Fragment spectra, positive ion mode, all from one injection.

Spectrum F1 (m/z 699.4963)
573.4898:100[C37H65O4+ (loss of C2H7O4P)] 574.4922:45 575.4963:29 313.2769:10 95.0847:9[C7H11+] 576.5178:7 135.1157:7 97.1016:6[C7H13+] 121.1003:6[C9H13+] 421.2745:6 335.2494:5 261.2206:5[C18H29O+] 243.2148:5 85.1020:4[C6H13+] 181.0865:4[C10H13O3+] 183.0414:4[C5H12O5P+] 422.2783:4 159.1169:4 93.0753:4 149.1325:3 237.1051:3 317.2475:3
-> [M+H]+ of C39H71O8P; a weak lead is CCCCCC=CCC=CCCCCCCCC(=O)OC(COC(=O)CCCCCCCC=CCCCCCC)COP(=O)(O)OCC or something close to it. Likely class: Glycerophospholipids. This scan alone may not settle the call. Estimated probability 0.70. RT = 13.2 min.
Candidates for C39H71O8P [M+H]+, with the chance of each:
CCCCCC=CCC=CCCCCCCCC(=O)OC(COC(=O)CCCCCCCC=CCCCCCC)COP(=O)(O)OCC (17%)
CCC=CCC=CCC=CCCCCCCCC(=O)OC(COC(=O)CCCCCCCCCCCCCCC)COP(=O)(O)OCC (8%)
CCCCC=CCC=CCCCCCCCC(=O)OC(COC(=O)CCCCCCCC=CCCCCCCC)COP(=O)(O)OCC (6%)
CCC=CCC=CCC=CCCCCCCCCCC(=O)OC(COC(=O)CCCCCCCCCCCCC)COP(=O)(O)OCC (5%)
CCCC=CCCCCCCCC(=O)OCC(COP(=O)(O)OCC)OC(=O)CCCCCCCCCC=CCC=CCCCCCC (4%)
not listed (60%)

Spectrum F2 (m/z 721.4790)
721.4796:100[C39H71NaO8P+ precursor] 599.5030:93[C37H68NaO4+ (loss of C2H3O4P)] 148.9982:39[C2H7NaO4P+] 600.5103:22 595.4686:12 596.4676:8 597.4814:6 573.4926:5 445.2741:5 121.1023:5 183.0410:4 245.2269:4 575.5121:4 95.0851:3 337.2753:3 107.0857:3 155.0089:3 109.1015:3 81.0697:3 135.1171:3
-> Likely formula C39H71O8P ([M+Na]+, ion C39H71NaO8P+). Estimated probability 0.86. RT = 13.2 min.
Candidates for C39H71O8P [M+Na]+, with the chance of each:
CCC=CCC=CCC=CCCCCCCCC(=O)OC(COC(=O)CCCCCCCCCCCCCCC)COP(=O)(O)OCC (30%)
CCCCCC=CCCCCCCCC(=O)OCC(COP(=O)(O)OCC)OC(=O)CCCCCCCC=CCC=CCCCCCC (5%)
CCC=CCC=CCC=CCCCCCCCCCC(=O)OC(COC(=O)CCCCCCCCCCCCC)COP(=O)(O)OCC (4%)
not listed (61%)

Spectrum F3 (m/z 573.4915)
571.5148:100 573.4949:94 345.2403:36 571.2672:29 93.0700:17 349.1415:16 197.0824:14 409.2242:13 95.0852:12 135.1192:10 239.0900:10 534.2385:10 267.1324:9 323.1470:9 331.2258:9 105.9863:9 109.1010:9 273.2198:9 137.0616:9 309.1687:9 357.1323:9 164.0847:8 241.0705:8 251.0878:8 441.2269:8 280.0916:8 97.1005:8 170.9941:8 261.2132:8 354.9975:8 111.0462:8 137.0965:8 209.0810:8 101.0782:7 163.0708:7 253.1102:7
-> Small ions: 137.0965 C9H13O+, 109.1010 C8H13+, 97.1005 C7H13+, 95.0852 C7H11+, 93.0700 C7H9+. RT = 13.2 min

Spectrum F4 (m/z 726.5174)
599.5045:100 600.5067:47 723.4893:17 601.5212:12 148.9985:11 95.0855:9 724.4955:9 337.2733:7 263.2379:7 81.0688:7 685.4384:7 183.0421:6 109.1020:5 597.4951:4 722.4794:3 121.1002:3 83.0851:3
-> Ion formula probably C41H74O8P+. What was isolated is the M+1 isotope of that ion. Estimated probability 0.56. RT = 13.2 min

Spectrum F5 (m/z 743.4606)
743.4618:100[C41H69NaO8P+ precursor] 148.9977:83[C2H7NaO4P+] 599.4986:33 621.4802:27 170.9811:19[C4H5NaO4P+] 622.4933:15[C39H67NaO4+•] 600.5115:14 465.2414:13[C25H38O6P+] 121.1046:12 467.2542:10 263.2323:8 487.2321:7 245.2301:7 133.0994:6 323.1989:6 123.1141:6 119.0861:6[C9H11+] 639.4937:5[C39H68NaO5+ (loss of C2HO3P)] 193.0858:5[C11H13O3+] 238.1170:5 299.0591:5 95.0853:5[C7H11+] 359.2642:5 221.1909:4[C15H25O+] 278.9493:4 369.2438:4[C24H33O3+] 301.2144:4[C18H30NaO2+] 308.2931:4 295.1092:4 670.4237:4 741.3928:4 137.0545:4 741.4180:4 620.4738:4 439.2073:4 363.1767:4
-> Ion formula probably C41H69NaO8P+. This scan alone may not settle the call. Estimated probability 0.73. RT = 13.3 min.
Candidates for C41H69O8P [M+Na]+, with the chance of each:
CCC=CCC=CCC=CCCCCCCCC(=O)OCC(COP(=O)(O)OCC)OC(=O)CCCCCCCC=CCC=CCC=CCC (9%)
CCC=CCC=CCC=CCC=CCCCCC(=O)OC(COC(=O)CCCCCCCC=CCC=CCCCCC)COP(=O)(O)OCC (6%)
CCC=CCC=CCC=CCC=CCCC(=O)OC(COC(=O)CCCCCCCCCC=CCC=CCCCCC)COP(=O)(O)OCC (6%)
CCC=CCC=CCC=CCCCCCCCCCC(=O)OC(COC(=O)CCCCCC=CCC=CCC=CCC)COP(=O)(O)OCC (6%)
CCC=CCC=CCC=CCC=CCCCCCCC(=O)OC(COC(=O)CCCCCCCC=CCC=CCCC)COP(=O)(O)OCC (5%)
not listed (68%)

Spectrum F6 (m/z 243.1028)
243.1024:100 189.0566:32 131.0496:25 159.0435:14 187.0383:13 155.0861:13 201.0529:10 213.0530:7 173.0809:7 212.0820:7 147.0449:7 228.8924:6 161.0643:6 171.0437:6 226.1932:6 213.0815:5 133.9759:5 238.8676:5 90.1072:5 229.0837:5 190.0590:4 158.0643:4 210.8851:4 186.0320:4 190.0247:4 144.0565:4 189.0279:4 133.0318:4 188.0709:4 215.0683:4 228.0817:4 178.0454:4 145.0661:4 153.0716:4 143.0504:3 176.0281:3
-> Ion formula probably C15H15O3+. This scan alone may not settle the call. RT = 13.3 min

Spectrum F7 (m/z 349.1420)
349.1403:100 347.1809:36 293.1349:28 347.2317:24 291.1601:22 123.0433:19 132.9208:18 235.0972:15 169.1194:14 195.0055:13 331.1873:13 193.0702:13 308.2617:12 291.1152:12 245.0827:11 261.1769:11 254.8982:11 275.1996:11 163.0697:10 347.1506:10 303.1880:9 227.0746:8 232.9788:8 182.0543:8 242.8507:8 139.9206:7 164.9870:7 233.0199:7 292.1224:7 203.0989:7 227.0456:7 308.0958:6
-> Ion formula probably C20H22NaO4+. This scan alone may not settle the call. RT = 13.3 min

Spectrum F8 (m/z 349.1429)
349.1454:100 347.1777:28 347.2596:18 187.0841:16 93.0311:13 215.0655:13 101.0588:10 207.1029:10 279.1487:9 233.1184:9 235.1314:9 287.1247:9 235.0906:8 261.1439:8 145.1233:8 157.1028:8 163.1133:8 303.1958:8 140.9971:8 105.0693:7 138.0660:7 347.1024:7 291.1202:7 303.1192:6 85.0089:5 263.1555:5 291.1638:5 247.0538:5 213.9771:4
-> Small ions: 138.0660 C6H8N3O+, 105.0693 C8H9+. RT = 13.3 min

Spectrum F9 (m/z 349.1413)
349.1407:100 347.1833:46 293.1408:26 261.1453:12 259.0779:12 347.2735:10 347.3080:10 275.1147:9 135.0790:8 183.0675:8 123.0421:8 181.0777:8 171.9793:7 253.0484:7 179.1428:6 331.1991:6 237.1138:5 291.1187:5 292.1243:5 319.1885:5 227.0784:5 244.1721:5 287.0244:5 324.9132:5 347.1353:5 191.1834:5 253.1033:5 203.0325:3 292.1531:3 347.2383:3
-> Ion formula probably C20H22NaO4+. This scan alone may not settle the call. RT = 13.3 min

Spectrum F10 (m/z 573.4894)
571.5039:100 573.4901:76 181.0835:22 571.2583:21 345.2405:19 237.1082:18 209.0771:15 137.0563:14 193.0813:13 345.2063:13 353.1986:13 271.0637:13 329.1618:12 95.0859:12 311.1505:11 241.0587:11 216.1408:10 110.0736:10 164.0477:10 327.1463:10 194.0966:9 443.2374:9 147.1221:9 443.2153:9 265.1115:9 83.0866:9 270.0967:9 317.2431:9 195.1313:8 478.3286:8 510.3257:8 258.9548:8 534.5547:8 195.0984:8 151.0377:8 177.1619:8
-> Small ions: 95.0859 C7H11+. RT = 13.2 min

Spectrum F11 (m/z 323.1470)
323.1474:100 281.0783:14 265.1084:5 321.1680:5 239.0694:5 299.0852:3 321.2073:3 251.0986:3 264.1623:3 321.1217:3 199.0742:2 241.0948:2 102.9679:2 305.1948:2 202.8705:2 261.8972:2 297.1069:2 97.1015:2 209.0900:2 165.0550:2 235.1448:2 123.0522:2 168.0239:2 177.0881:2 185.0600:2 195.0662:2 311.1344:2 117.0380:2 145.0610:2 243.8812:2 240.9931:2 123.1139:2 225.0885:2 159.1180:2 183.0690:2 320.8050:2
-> Losses from the precursor: C6H10O4 to 177.0881. Small ions: 145.0610 C5H9N2O3+, 97.1015 C7H13+. RT = 13.3 min

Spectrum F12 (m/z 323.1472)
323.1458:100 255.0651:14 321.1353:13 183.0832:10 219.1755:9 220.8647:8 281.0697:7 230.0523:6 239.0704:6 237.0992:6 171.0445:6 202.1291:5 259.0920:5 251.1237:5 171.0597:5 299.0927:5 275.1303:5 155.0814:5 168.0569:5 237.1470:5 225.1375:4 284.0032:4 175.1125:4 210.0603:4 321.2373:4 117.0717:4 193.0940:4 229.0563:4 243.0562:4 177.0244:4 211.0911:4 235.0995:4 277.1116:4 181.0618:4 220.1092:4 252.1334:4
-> Losses from the precursor: C3H2O3 to 237.1470. Small ions: 155.0814 C7H11N2O2+. RT = 13.3 min

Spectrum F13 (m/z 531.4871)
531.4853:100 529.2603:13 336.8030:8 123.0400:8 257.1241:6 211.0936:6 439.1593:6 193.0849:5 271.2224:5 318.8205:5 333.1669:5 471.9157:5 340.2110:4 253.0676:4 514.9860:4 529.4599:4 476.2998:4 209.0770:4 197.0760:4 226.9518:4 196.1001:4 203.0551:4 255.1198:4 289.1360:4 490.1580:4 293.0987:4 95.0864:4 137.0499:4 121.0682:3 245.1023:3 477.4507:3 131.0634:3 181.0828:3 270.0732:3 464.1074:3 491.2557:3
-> Ion formula probably C32H64N2NaO2+. Another ion of the same compound would help confirm this. RT = 13.2 min

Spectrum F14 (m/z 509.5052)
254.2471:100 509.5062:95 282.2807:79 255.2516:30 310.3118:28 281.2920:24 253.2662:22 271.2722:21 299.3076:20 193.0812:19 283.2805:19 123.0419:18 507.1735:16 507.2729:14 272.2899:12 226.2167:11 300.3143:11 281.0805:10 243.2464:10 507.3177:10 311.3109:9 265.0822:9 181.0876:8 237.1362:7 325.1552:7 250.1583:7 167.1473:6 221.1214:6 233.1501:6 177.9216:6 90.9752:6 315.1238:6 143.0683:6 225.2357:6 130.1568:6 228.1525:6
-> Ion formula probably C32H65N2O2+. This scan alone may not settle the call. RT = 13.2 min

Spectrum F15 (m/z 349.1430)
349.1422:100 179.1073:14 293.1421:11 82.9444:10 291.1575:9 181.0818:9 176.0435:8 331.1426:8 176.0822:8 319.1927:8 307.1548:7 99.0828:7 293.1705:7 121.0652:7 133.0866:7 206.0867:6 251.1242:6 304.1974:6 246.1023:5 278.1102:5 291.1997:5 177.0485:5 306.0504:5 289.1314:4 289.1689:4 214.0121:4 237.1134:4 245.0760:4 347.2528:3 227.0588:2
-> Ion formula probably C20H22NaO4+. This scan alone may not settle the call. RT = 13.2 min

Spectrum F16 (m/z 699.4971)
573.4888:100[C37H65O4+ (loss of C2H7O4P)] 574.4920:60 575.4973:35 81.0689:8 313.2772:7 183.0427:6 576.5093:6 261.2257:6 573.4281:6[C32H62O6P+ (loss of C7H10O2)] 123.1163:4[C9H15+] 123.0433:4 577.5146:4 135.1152:4 121.1024:3 335.2547:3 239.2348:3
-> [M+H]+ of C39H71O8P; a weak lead is CCCCCC=CCC=CCCCCCCCC(=O)OC(COC(=O)CCCCCCCC=CCCCCCC)COP(=O)(O)OCC or something close to it. Likely class: Glycerophospholipids. This scan alone may not settle the call. Estimated probability 0.70. RT = 13.2 min.
Candidates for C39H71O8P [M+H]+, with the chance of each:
CCCCCC=CCC=CCCCCCCCC(=O)OC(COC(=O)CCCCCCCC=CCCCCCC)COP(=O)(O)OCC (17%)
CCC=CCC=CCC=CCCCCCCCC(=O)OC(COC(=O)CCCCCCCCCCCCCCC)COP(=O)(O)OCC (8%)
CCCCC=CCC=CCCCCCCCC(=O)OC(COC(=O)CCCCCCCC=CCCCCCCC)COP(=O)(O)OCC (6%)
CCC=CCC=CCC=CCCCCCCCCCC(=O)OC(COC(=O)CCCCCCCCCCCCC)COP(=O)(O)OCC (5%)
CCCC=CCCCCCCCC(=O)OCC(COP(=O)(O)OCC)OC(=O)CCCCCCCCCC=CCC=CCCCCCC (4%)
not listed (60%)

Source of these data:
Organism or sample type: Citrus sinensis
MS platform: maXis 4G
Preparation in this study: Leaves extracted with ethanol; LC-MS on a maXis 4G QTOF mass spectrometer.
Extract: ethanol
Method: maXis 4G LC-MS
Material: leaf
Dataset: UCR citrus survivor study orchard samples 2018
